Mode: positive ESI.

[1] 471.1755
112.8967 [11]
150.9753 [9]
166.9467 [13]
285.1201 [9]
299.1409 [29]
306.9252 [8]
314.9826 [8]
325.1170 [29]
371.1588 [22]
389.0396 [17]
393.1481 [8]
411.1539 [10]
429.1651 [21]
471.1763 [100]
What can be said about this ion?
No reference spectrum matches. Candidate ion formulas, none certain: C24H27N2O8+ (score 0.33, explains 62%); C25H31N2O3S2+ (score 0.10, explains 67%). Precursor loses C2H2O to 429.1651. Retention 0.4 min.

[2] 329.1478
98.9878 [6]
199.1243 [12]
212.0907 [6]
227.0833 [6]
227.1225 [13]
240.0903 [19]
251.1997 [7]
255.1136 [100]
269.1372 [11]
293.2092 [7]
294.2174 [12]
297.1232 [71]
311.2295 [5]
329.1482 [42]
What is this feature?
Ion C18H21N2O4+, likely [M+H]+ of C18H20N2O4; structure open. (p = 0.75). Retention 0.5 min.
Annotated peaks: 329.1482 precursor | 297.1232 C17H17N2O3+ (CH4O lost) | 255.1136 C15H15N2O2+ (C3H6O2 lost) | 240.0903 C14H12N2O2+• | 227.0833 C13H11N2O2+ | 212.0907 C10H14NO4+ | 199.1243 C13H15N2+

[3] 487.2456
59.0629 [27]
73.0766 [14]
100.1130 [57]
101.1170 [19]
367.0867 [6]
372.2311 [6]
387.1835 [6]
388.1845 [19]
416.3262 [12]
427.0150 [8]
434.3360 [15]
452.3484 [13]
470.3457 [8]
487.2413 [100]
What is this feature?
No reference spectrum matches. No formula scored well. Fragments with one fitting formula: 100.1130 C6H14N+, 73.0766 C3H9N2+. Retention 0.6 min.

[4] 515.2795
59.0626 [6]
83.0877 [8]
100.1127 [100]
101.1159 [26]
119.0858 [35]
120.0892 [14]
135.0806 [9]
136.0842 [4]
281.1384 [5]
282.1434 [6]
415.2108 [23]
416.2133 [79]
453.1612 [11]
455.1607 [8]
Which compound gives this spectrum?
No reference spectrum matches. No formula scored well. Fragments with one fitting formula: 119.0858 C9H11+, 100.1127 C6H14N+. Retention 0.8 min.

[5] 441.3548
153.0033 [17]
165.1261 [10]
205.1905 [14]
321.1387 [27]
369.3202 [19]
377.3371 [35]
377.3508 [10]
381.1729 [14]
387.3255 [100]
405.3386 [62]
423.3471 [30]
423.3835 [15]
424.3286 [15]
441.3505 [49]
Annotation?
Best ion formula, uncertain: C26H49O5+. This scan alone may not settle the call. (p = 0.72). Retention 1.1 min.
Annotated peaks: 423.3471 C26H47O4+ (H2O lost) | 405.3386 C26H45O3+ (2 H2O lost) | 387.3255 C26H43O2+ (3 H2O lost)

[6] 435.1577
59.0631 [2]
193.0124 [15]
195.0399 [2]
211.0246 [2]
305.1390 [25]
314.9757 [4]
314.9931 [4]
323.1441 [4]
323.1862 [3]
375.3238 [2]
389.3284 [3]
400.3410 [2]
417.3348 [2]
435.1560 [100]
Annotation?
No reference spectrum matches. Candidate ion formulas, none certain: C21H27N2O6S+ (score 0.09, explains 48%). Retention 1.2 min.

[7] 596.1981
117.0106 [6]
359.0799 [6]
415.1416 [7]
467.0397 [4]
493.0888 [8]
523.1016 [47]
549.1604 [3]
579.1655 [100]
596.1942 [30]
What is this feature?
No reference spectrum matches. Candidate ion formulas, none certain: C31H31N3NaO8+ (score 0.13, explains 87%). Retention 1.4 min.

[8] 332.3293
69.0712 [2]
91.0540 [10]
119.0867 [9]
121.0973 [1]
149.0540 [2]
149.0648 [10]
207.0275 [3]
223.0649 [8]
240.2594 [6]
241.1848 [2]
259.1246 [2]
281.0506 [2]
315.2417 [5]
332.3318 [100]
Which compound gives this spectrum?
Ion formula C23H42N+; adduct and structure open. This scan alone may not settle the call. Retention 1.6 min.

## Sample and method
Species: Homo sapiens
Method: positive mode QTOF
Material: fasted plasma
Clinical group: healthy control
Project: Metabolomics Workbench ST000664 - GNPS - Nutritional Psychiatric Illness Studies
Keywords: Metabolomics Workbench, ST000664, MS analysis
